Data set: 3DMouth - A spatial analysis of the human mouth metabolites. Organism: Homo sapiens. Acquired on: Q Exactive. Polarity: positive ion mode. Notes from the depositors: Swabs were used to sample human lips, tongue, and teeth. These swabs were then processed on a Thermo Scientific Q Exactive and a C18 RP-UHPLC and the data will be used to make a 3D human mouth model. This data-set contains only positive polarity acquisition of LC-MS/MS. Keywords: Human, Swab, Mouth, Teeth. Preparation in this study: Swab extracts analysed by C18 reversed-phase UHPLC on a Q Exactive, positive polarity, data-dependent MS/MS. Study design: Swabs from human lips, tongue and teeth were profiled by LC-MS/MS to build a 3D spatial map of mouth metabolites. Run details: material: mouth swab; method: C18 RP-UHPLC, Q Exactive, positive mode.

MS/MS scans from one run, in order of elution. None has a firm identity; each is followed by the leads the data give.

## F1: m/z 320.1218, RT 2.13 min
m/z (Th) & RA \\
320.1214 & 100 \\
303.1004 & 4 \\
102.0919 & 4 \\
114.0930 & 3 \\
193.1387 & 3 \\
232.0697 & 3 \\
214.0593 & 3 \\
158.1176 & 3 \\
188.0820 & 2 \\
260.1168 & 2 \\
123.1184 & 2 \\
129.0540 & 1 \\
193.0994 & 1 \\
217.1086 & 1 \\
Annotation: C13H19N3NaO5+; most likely C13H19N3O5 as [M+Na]+. No structure assigned. Confidence 0.77.
Peak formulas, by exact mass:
- 102.0919 C5H12NO+
- 114.0930 C6H12NO+
- 123.1184 C9H15+
- 158.1176 C8H16NO2+
- 188.0820 C10H10N3O+
- 214.0593 C9H9N3NaO2+
- 217.1086 C10H17O5+
- 232.0697 C9H11N3NaO3+ (C4H8O2 lost)
- 320.1214 C13H19N3NaO5+ (precursor)

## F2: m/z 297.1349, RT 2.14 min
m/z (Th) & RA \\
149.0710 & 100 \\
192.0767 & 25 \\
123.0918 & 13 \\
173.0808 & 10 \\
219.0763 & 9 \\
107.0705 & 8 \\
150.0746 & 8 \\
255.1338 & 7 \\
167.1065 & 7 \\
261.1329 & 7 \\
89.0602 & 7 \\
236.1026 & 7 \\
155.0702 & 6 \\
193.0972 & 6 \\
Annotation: Tentative composition C16H17N4O2+. This ion alone may not settle the call. Confidence 0.56.
Peak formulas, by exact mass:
- 123.0918 C7H11N2+
- 149.0710 C8H9N2O+
- 192.0767 C9H10N3O2+
- 193.0972 C10H13N2O2+

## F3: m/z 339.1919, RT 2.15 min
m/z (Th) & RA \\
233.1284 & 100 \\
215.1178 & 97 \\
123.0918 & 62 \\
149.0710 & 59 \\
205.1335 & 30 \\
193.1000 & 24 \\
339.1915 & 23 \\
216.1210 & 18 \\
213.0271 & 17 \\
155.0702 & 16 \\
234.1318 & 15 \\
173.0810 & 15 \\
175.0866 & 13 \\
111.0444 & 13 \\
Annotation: C17H27N2O5+; most likely C17H26N2O5 as [M+H]+. No structure assigned. Confidence 0.79.
Peak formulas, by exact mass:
- 111.0444 C6H7O2+
- 123.0918 C7H11N2+
- 149.0710 C8H9N2O+
- 175.0866 C10H11N2O+
- 205.1335 C12H17N2O+
- 233.1284 C13H17N2O2+
- 339.1915 C17H27N2O5+ (precursor)

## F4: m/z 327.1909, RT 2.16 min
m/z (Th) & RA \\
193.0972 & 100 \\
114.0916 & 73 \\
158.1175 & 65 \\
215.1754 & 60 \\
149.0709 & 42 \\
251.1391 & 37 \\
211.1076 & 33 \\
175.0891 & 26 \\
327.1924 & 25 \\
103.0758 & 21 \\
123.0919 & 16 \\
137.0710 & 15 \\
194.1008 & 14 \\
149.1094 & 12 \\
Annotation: Candidate ion formulas, none certain: C16H27N2O5+ 0.24. Small ions: 123.0919 C7H11N2+.

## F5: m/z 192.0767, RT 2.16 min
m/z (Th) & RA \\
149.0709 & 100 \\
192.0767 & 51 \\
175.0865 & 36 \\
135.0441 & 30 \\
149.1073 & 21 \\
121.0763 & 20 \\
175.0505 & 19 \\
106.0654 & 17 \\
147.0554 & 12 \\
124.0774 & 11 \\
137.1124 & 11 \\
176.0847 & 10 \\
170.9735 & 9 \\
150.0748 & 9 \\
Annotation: C9H10N3O2+; most likely C9H9N3O2 as [M+H]+. No structure assigned. Confidence 0.87.
Peak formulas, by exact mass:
- 106.0654 C7H8N+ (C2H2N2O2 lost)
- 121.0763 C7H9N2+ (C2HNO2 lost)
- 124.0774 C7H10NO+ (C2N2O lost)
- 135.0441 C8H7O2+ (CH3N3 lost)
- 147.0554 C8H7N2O+ (CH3NO lost)
- 149.0709 C8H9N2O+ (HNCO lost)
- 175.0505 C9H7N2O2+ (NH3 lost)
- 192.0767 C9H10N3O2+ (precursor)

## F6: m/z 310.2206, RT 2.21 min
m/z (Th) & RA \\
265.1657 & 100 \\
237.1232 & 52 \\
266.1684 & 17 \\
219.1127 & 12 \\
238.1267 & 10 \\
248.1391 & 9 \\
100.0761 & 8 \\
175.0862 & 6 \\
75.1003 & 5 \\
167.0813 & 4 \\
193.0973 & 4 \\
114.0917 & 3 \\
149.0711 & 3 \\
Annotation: Candidate ion formulas, none certain: C14H32NO6+ 0.16.

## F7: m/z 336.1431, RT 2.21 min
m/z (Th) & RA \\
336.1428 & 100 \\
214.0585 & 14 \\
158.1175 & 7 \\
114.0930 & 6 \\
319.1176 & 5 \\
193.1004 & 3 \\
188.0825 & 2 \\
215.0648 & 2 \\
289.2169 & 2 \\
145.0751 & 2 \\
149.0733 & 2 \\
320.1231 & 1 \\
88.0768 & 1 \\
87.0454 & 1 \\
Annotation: C16H19N5NaO2+; most likely C16H19N5O2 as [M+Na]+. No structure assigned. Confidence 0.87.
Peak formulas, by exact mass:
- 87.0454 C4H7O2+
- 88.0768 C4H10NO+
- 114.0930 C6H12NO+
- 145.0751 C7H10N2Na+
- 158.1175 C8H16NO2+
- 188.0825 C10H10N3O+
- 214.0585 C9H9N3NaO2+
- 319.1176 C16H16N4NaO2+ (NH3 lost)
- 336.1428 C16H19N5NaO2+ (precursor)

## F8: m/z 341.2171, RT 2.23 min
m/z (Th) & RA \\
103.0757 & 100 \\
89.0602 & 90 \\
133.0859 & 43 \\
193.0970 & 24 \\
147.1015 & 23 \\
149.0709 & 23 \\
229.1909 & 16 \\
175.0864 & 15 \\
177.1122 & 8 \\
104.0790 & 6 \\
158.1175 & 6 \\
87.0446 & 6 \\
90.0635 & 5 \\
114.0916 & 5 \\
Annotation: C15H33O8+; most likely C15H32O8 as [M+H]+. No structure assigned. Likely class: Organooxygen compounds. Confidence 0.97.
Peak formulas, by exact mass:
- 87.0446 C4H7O2+
- 89.0602 C4H9O2+
- 103.0757 C5H11O2+
- 133.0859 C6H13O3+
- 147.1015 C7H15O3+
- 177.1122 C8H17O4+
Chance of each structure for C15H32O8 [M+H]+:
- 27% COCCOCCOCCOCCOCCOCCOCCO
- 73% none of these

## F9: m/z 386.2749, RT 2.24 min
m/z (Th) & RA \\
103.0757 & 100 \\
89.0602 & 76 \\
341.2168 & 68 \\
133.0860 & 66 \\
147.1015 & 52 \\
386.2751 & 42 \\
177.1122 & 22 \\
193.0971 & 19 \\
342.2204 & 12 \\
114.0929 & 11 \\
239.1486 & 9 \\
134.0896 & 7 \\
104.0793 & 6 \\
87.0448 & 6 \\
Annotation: Tentative composition C17H40NO8+. Confidence 0.59.
Peak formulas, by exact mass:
- 87.0448 C4H7O2+
- 89.0602 C4H9O2+
- 103.0757 C5H11O2+
- 133.0860 C6H13O3+
- 147.1015 C7H15O3+
- 177.1122 C8H17O4+
- 239.1486 C10H23O6+
- 341.2168 C15H33O8+ (C2H7N lost)
- 386.2751 C17H40NO8+ (precursor)

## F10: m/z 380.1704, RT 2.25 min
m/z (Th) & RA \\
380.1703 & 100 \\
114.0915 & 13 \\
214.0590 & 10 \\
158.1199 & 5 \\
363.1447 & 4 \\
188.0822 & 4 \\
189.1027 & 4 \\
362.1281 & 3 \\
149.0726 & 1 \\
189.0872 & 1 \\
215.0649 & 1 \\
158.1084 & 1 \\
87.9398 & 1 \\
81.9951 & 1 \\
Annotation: Tentative composition C18H23N5NaO3+. Confidence 0.67.
Peak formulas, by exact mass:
- 114.0915 C6H12NO+
- 149.0726 C8H9N2O+
- 188.0822 C10H10N3O+
- 189.1027 C11H13N2O+
- 214.0590 C9H9N3NaO2+
- 363.1447 C18H20N4NaO3+ (NH3 lost)
- 380.1703 C18H23N5NaO3+ (precursor)

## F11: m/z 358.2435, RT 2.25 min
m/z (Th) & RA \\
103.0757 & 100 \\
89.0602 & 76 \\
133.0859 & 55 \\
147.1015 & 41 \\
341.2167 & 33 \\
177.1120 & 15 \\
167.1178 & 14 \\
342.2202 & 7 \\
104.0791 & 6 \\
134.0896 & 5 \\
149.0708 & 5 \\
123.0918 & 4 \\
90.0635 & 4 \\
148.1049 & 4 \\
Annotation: [M+NH4]+ of C15H32O8, probably COCCOCCOCCOCCOCCOCCOCCO. Likely class: Organooxygen compounds. Confidence 0.76.
Peak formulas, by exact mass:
- 89.0602 C4H9O2+
- 103.0757 C5H11O2+
- 133.0859 C6H13O3+
- 147.1015 C7H15O3+
- 177.1120 C8H17O4+
- 341.2167 C15H33O8+ (NH3 lost)
Chance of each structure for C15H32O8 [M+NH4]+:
- 76% COCCOCCOCCOCCOCCOCCOCCO
- 24% none of these

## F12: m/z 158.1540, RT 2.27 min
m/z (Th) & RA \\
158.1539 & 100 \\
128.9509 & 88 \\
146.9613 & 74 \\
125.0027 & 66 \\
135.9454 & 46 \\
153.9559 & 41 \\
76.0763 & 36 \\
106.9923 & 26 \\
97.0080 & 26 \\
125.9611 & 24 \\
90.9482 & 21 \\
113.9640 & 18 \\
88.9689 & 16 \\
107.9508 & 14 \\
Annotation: C9H20NO+; most likely C9H19NO as [M+H]+. No structure assigned. Much of the strong signal is not assigned to this ion.

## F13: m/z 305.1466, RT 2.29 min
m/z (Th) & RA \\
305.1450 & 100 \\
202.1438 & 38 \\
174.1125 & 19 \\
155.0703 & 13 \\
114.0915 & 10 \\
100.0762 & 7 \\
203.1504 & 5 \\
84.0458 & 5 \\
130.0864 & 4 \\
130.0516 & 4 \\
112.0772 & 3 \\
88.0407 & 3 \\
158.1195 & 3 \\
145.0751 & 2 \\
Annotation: Candidate ion formulas, none certain: C11H21N4O6+ 0.36. Small ions: 112.0772 C6H10NO+, 88.0407 C3H6NO2+, 84.0458 C4H6NO+.

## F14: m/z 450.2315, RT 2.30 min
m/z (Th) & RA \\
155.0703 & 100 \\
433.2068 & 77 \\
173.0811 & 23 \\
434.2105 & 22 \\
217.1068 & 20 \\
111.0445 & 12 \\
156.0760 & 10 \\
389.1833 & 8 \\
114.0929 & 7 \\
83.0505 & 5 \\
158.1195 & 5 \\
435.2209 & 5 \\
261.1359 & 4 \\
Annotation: [M+NH4]+ of C20H32O10, probably 1,4,7,14,17,20-hexaoxacyclohexacosane-8,13,21,26-tetrone, O=C1CCCCC(=O)OCCOCCOC(=O)CCCCC(=O)OCCOCCO1. Likely class: Carboxylic acids and derivatives. Confidence 0.74.
Peak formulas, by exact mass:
- 83.0505 C5H7O+
- 111.0445 C6H7O2+
- 217.1068 C10H17O5+
- 261.1359 C12H21O6+
- 389.1833 C18H29O9+ (C2H7NO lost)
- 433.2068 C20H33O10+ (NH3 lost)
Chance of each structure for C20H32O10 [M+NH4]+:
- 74% 1,4,7,14,17,20-hexaoxacyclohexacosane-8,13,21,26-tetrone, O=C1CCCCC(=O)OCCOCCOC(=O)CCCCC(=O)OCCOCCO1
- 26% none of these

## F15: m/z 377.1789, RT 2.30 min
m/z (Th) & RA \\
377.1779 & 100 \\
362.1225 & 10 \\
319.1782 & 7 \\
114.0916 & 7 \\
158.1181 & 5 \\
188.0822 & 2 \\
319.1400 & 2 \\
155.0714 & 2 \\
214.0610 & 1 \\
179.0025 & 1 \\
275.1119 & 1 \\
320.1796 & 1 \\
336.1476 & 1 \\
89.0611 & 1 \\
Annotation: The ion is C15H30NaO9+. This ion alone may not settle the call.

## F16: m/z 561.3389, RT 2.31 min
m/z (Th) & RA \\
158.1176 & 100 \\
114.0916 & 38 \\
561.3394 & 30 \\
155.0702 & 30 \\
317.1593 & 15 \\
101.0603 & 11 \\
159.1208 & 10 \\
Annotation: Candidate ion formulas, none certain: C27H49N2O10+ 0.10.

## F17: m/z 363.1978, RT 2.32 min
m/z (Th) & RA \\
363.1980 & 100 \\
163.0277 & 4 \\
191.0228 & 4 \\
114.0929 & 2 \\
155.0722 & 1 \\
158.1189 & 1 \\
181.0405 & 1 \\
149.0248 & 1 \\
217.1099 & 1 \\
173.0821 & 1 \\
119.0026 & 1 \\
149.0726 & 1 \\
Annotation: The ion is C15H32NaO8+. This ion alone may not settle the call.

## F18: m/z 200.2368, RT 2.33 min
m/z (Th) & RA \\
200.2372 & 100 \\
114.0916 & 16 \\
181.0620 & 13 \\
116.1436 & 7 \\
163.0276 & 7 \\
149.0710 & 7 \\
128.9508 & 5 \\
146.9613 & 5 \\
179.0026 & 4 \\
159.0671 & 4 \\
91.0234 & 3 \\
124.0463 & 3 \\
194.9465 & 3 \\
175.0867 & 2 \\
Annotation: Tentative composition C13H30N+. This scan alone may not settle the call.

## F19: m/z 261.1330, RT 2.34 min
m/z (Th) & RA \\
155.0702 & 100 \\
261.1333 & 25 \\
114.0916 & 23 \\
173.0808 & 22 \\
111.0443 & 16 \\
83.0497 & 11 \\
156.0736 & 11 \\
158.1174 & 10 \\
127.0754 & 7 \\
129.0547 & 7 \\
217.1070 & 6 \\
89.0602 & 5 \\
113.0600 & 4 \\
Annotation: Reads as magnesium adduct ion (MgC12H19N3O2+). Confidence 0.65.

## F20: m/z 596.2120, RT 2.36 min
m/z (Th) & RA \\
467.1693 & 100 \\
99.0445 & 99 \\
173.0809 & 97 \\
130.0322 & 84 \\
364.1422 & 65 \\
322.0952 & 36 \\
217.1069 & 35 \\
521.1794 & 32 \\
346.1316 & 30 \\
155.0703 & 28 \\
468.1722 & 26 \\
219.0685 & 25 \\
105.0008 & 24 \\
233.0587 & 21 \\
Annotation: C23H38N3O13S+; most likely C23H37N3O13S as [M+H]+. No structure assigned. Likely class: Carboxylic acids and derivatives. Confidence 0.83.
Peak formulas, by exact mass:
- 99.0445 C5H7O2+
- 105.0008 C3H5O2S+
- 130.0322 C5H8NOS+
- 219.0685 C9H15O4S+
- 467.1693 C18H31N2O10S+
- 521.1794 C21H33N2O11S+ (C2H5NO2 lost)
Chance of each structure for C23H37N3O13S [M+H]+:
- 10% NC(CCC(=O)NC(CSCCC(=O)OCCOCCOC(=O)CCCCC(=O)O)C(=O)NCC(=O)O)C(=O)O (in silico)
- 90% none of these

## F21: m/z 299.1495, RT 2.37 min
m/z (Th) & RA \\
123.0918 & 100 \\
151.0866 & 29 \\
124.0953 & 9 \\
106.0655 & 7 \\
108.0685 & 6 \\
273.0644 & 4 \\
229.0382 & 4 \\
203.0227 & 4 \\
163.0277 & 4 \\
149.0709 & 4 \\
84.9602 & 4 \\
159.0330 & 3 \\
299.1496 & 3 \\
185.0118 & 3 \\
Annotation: Candidate ion formulas, none certain: C16H19N4O2+ 0.09. Small ions: 123.0918 C7H11N2+, 106.0655 C7H8N+.

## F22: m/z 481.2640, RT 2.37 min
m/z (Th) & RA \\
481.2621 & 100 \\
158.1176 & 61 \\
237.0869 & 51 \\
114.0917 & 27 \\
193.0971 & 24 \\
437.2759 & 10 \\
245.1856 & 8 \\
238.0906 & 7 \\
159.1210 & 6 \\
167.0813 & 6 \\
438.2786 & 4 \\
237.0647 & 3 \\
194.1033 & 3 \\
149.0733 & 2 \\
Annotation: The ion is C20H42NaO11+. This ion alone may not settle the call.

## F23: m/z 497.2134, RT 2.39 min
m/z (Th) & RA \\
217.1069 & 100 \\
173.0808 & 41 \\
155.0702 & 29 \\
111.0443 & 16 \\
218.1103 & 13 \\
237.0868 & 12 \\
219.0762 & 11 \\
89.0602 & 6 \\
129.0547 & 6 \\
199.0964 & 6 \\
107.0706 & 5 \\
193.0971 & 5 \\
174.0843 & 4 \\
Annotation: Reads as magnesium adduct ion (MgC17H37N4O9S+). This scan alone may not settle the call. Confidence 0.79.

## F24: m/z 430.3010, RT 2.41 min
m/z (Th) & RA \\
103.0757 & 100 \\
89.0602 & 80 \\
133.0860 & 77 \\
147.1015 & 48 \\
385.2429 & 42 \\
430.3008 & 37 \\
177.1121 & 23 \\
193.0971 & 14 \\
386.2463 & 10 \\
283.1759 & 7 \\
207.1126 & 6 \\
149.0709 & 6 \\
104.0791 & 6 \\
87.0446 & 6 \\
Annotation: Losses from the precursor: C2H7N to 385.2429. Small ions: 89.0602 C4H9O2+, 87.0446 C4H7O2+.

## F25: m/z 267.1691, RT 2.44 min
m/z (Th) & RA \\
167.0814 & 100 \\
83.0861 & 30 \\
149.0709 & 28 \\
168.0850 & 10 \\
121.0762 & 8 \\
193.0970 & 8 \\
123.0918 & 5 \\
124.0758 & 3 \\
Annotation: Tentative composition C14H23N2O3+. Confidence 0.86.
Peak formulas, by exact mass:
- 83.0861 C6H11+
- 121.0762 C7H9N2+
- 123.0918 C7H11N2+
- 149.0709 C8H9N2O+
- 167.0814 C8H11N2O2+
- 193.0970 C10H13N2O2+ (C4H10O lost)

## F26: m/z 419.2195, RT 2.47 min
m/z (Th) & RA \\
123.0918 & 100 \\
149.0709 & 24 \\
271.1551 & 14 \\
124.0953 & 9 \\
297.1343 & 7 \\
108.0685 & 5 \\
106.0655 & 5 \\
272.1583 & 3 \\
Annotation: Tentatively Cc1ccc(NC(=O)NC(C)c2ccccn2)cc1NC(=O)NC(C)c1ccccn1 or a related isomer (C23H26N6O2, [M+H]+). Likely class: Benzene and substituted derivatives. Confidence 0.51.
Peak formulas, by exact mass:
- 106.0655 C7H8N+
- 123.0918 C7H11N2+
- 149.0709 C8H9N2O+
- 271.1551 C15H19N4O+
- 297.1343 C16H17N4O2+

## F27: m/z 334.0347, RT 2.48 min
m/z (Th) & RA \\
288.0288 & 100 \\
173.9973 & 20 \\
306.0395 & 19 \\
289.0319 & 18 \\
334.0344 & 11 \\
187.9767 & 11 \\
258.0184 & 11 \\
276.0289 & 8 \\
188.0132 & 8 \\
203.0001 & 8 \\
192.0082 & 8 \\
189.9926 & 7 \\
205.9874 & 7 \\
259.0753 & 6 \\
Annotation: Reads as iron adduct ion (FeC11H18O8+). Confidence 0.80.

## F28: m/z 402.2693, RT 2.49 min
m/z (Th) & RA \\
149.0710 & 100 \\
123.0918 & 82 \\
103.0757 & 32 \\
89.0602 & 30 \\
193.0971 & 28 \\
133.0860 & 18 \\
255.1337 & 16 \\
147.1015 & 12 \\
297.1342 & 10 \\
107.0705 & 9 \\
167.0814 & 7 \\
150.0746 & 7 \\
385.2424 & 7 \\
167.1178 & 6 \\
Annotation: C17H40NO9+; most likely C17H36O9 as [M+NH4]+. No structure assigned. Much of the strong signal is not assigned to this ion.

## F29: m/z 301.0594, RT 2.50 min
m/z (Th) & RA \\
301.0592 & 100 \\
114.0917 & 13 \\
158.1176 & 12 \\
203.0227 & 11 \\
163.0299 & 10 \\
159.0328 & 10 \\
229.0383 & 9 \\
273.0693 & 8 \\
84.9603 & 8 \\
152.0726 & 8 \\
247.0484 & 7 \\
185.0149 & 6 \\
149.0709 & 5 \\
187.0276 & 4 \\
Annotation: Likely metal adduct ion. Confidence 0.55.
